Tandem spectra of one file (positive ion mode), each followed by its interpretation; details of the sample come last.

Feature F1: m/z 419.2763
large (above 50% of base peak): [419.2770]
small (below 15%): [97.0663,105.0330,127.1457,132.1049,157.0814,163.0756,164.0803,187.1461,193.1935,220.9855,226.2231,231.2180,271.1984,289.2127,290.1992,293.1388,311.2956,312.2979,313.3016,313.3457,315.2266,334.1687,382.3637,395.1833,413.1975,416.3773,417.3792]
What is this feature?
Composition C23H40NaO5+; not identified further. Another ion of the same compound would help confirm this. RT 6.4 min.

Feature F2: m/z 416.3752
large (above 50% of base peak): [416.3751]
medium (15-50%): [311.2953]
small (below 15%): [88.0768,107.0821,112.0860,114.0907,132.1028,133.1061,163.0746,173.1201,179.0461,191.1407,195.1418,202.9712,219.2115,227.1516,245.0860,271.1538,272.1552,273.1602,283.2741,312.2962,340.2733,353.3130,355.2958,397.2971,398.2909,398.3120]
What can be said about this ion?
Ion C24H50NO4+, likely [M+H]+ of C24H49NO4; structure open. Class: Fatty Acyls. This scan alone may not settle the call. RT 6.4 min.
Assigned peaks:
- m/z 416.3751 C24H50NO4+ precursor
- m/z 311.2953 C20H39O2+
- m/z 219.2115 C16H27+
- m/z 132.1028 C6H14NO2+
- m/z 114.0907 C6H12NO+
- m/z 88.0768 C4H10NO+
Chance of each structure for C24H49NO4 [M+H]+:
- CCCCCCCCCCCCCCCCCC(=O)OCCN(CCO)CCO: 28%
- other: 72%

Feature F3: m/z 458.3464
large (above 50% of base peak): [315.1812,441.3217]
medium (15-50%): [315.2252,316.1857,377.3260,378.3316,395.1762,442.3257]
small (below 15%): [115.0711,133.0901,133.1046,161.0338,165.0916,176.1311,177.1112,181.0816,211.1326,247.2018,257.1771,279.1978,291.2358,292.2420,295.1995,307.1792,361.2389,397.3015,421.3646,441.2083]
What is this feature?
Ion C25H48NO6+, likely [M+NH4]+ of C25H44O6; structure open. Class: Benzene and substituted derivatives. This scan alone may not settle the call. RT 6.5 min.
Assigned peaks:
- m/z 441.3217 C25H45O6+ (NH3 lost)
- m/z 377.3260 C21H45O5+ (C4H3NO lost)
- m/z 315.1812 C16H27O6+
- m/z 211.1326 C12H19O3+
- m/z 165.0916 C10H13O2+
Chance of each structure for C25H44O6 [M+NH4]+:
- CCCCCCC(C)(C)c1ccc(OCCOCCOCCOCCOCCO)cc1: 40%
- CCCCCCCCCc1ccc(OCCOCCOCCOCCOCCO)cc1: 5%
- CCC(C)CCC(CC)c1ccc(OCCOCCOCCOCCOCCO)cc1: 3%
- CCCCCC(C)(CC)c1ccc(OCCOCCOCCOCCOCCO)cc1: 3%
- other: 49%

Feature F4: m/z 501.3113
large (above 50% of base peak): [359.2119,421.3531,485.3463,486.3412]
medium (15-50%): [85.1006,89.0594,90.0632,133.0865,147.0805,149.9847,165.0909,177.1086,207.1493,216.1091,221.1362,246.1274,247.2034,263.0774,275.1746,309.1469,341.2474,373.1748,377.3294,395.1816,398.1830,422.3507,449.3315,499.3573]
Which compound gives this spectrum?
Neutral losses: SO3 to 421.3531. Low-mass fragments fit 133.0865 C6H13O3+, 89.0594 C4H9O2+, 85.1006 C6H13+. Commonly read as 133.0865 (polyethylene glycol unit), 89.0594 (polyethylene glycol unit), though other structures fit. RT 6.5 min.

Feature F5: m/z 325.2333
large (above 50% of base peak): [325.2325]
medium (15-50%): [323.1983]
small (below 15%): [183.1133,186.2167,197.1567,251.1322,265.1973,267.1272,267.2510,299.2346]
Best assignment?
Ion formula probably C17H34NaO4+. This scan alone may not settle the call. RT 6.5 min.

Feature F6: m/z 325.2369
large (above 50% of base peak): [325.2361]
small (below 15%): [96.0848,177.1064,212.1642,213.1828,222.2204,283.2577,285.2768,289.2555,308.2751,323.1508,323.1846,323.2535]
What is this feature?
Ion formula probably C17H34NaO4+. This scan alone may not settle the call. RT 6.5 min.

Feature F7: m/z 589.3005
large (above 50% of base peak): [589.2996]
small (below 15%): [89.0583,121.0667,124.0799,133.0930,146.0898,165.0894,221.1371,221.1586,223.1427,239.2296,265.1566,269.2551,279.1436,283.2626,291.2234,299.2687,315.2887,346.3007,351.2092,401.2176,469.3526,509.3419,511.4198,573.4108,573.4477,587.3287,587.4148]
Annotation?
Ion formula probably C33H41N4O6+. The call may need more than this one scan. RT 6.5 min.

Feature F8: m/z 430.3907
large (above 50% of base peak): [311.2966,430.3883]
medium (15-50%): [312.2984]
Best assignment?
Tentatively bis(2-hydroxyethyl)-methyl-(2-octadecanoyloxyethyl)azanium, CCCCCCCCCCCCCCCCCC(=O)OCC[N+](C)(CCO)CCO or a related isomer (C25H52NO4, [M]+). RT 6.5 min.
Assigned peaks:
- m/z 430.3883 C25H52NO4+ precursor
- m/z 311.2966 C20H39O2+
Chance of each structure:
- bis(2-hydroxyethyl)-methyl-(2-octadecanoyloxyethyl)azanium, CCCCCCCCCCCCCCCCCC(=O)OCC[N+](C)(CCO)CCO as [M]+: 60%
- 2-(2-prop-2-enoxyethoxy)ethyl octadecanoate, C=CCOCCOCCOC(=O)CCCCCCCCCCCCCCCCC as [M+NH4]+: 4%
- 2-[2-[2-(methylamino)ethoxy]ethoxy]ethyl octadecanoate, CCCCCCCCCCCCCCCCCC(=O)OCCOCCOCCNC as [M+H]+: 3%
- other: 33%

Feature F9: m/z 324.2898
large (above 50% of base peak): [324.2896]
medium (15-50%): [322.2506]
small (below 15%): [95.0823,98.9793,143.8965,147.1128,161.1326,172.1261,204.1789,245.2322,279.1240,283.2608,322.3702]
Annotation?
Ion formula probably C20H38NO2+. RT 6.5 min.

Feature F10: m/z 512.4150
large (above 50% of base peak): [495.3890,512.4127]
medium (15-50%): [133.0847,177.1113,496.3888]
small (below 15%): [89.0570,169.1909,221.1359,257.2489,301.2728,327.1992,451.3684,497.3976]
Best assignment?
Tentatively Dodecylheptaglycol, CCCCCCCCCCCCOCCOCCOCCOCCOCCOCCOCCO or a related isomer (C26H54O8, [M+NH4]+). Class: Organooxygen compounds. RT 6.6 min.
Assigned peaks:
- m/z 512.4127 C26H58NO8+ precursor
- m/z 495.3890 C26H55O8+ (NH3 lost)
- m/z 327.1992 C14H31O8+
- m/z 257.2489 C16H33O2+
- m/z 177.1113 C8H17O4+
- m/z 133.0847 C6H13O3+
Chance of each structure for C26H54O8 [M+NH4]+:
- Dodecylheptaglycol, CCCCCCCCCCCCOCCOCCOCCOCCOCCOCCOCCO: 67%
- other: 33%

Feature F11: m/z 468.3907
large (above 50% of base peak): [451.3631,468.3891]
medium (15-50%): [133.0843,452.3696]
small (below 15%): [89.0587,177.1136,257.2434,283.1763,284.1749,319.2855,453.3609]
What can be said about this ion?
Ion C24H54NO7+, likely [M+NH4]+ of C24H50O7; structure open. This scan alone may not settle the call. RT 6.6 min.
Assigned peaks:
- m/z 468.3891 C24H54NO7+ precursor
- m/z 451.3631 C24H51O7+ (NH3 lost)
- m/z 319.2855 C18H39O4+
- m/z 283.1763 C12H27O7+
Chance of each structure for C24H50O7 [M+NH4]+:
- Hexaethylene glycol monododecyl ether, CCCCCCCCCCCCOCCOCCOCCOCCOCCOCCO: 24%
- other: 76%

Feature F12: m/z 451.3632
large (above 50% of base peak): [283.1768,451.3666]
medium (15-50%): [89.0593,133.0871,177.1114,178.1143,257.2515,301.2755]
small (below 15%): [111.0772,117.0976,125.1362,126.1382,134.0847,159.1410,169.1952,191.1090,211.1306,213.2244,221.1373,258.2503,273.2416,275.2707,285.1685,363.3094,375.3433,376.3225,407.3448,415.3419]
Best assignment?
Low-mass fragments fit 169.1952 C12H25+, 89.0593 C4H9O2+. Commonly read as 89.0593 (polyethylene glycol unit), though other structures fit. RT 6.6 min.

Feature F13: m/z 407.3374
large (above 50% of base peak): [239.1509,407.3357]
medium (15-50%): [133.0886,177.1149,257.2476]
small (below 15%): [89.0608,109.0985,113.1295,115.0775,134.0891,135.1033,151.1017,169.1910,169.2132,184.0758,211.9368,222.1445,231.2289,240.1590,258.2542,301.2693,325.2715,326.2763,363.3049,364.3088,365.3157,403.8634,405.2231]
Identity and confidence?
Composition C22H47O6+; not identified further. This scan alone may not settle the call. RT 6.6 min.

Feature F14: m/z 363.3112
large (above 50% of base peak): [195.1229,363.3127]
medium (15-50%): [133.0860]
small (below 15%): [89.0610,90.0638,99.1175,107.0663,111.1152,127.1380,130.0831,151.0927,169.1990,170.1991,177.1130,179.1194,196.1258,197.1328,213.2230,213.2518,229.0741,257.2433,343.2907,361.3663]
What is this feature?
Likely 3,6,9,12-Tetraoxatetracosan-1-ol, CCCCCCCCCCCCOCCOCCOCCOCCO or a close isomer (C20H42O5, [M+H]+). Class: Organooxygen compounds. This scan alone may not settle the call. RT 6.6 min.
Assigned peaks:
- m/z 363.3127 C20H43O5+ precursor
- m/z 195.1229 C8H19O5+
- m/z 99.1175 C7H15+
Chance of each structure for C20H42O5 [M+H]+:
- 3,6,9,12-Tetraoxatetracosan-1-ol, CCCCCCCCCCCCOCCOCCOCCOCCO: 32%
- 2-[2-[2-(2-dodecan-5-yloxyethoxy)ethoxy]ethoxy]ethanol, CCCCCCCC(CCCC)OCCOCCOCCOCCO: 5%
- 2-[2-[2-[2-(3-methylundecoxy)ethoxy]ethoxy]ethoxy]ethanol, CCCCCCCCC(C)CCOCCOCCOCCOCCO: 4%
- 2-[2-[2-[2-(2-ethyldecoxy)ethoxy]ethoxy]ethoxy]ethanol, CCCCCCCCC(CC)COCCOCCOCCOCCO: 4%
- 2-[2-[2-[2-(3-ethyldecoxy)ethoxy]ethoxy]ethoxy]ethanol, CCCCCCCC(CC)CCOCCOCCOCCOCCO: 4%
- other: 51%

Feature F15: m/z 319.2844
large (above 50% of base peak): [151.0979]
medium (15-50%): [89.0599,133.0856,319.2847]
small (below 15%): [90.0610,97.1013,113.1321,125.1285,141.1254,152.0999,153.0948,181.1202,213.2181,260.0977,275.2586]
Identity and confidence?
Composition C18H39O4+; not identified further. This scan alone may not settle the call. RT 6.6 min.

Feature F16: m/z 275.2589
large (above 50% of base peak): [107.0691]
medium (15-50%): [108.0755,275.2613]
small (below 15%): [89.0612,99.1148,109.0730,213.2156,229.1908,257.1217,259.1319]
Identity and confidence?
Tentatively 2-(2-dodecoxyethoxy)ethanol, CCCCCCCCCCCCOCCOCCO or a related isomer (C16H34O3, [M+H]+). Class: Organooxygen compounds. This scan alone may not settle the call. RT 6.6 min.
Assigned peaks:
- m/z 107.0691 C4H11O3+
Chance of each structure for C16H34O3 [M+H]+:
- 2-(2-dodecoxyethoxy)ethanol, CCCCCCCCCCCCOCCOCCO: 63%
- other: 37%

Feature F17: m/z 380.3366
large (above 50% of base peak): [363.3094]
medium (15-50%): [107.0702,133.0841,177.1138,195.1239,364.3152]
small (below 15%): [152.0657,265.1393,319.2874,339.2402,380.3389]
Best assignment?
Likely 3,6,9,12-Tetraoxatetracosan-1-ol, CCCCCCCCCCCCOCCOCCOCCOCCO or a close isomer (C20H42O5, [M+NH4]+). This scan alone may not settle the call. RT 6.6 min.
Assigned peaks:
- m/z 380.3389 C20H46NO5+ precursor
- m/z 363.3094 C20H43O5+ (NH3 lost)
- m/z 195.1239 C8H19O5+
- m/z 107.0702 C4H11O3+
Chance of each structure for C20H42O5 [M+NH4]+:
- 3,6,9,12-Tetraoxatetracosan-1-ol, CCCCCCCCCCCCOCCOCCOCCOCCO: 76%
- other: 24%

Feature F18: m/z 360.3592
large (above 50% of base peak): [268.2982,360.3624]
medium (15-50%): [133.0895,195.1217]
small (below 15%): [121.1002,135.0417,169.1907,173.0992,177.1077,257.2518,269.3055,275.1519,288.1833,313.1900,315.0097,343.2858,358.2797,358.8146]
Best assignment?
Composition C25H46N+; not identified further. This scan alone may not settle the call. RT 6.7 min.

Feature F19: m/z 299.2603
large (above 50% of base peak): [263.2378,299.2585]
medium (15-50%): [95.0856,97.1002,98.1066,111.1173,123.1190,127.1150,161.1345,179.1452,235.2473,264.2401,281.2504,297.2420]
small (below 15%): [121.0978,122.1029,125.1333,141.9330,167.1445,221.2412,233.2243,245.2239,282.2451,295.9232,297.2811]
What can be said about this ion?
Ion formula probably C18H35O3+. This scan alone may not settle the call. RT 6.7 min.

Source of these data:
Source: Homo sapiens
Instrument: maXis
Preparation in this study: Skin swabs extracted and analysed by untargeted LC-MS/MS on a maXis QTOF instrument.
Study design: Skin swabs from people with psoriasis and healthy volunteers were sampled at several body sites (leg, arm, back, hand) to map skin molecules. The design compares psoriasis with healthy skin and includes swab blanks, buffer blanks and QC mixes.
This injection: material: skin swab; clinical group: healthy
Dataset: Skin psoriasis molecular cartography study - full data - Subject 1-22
Keywords: Skin, Psoriasis
Repository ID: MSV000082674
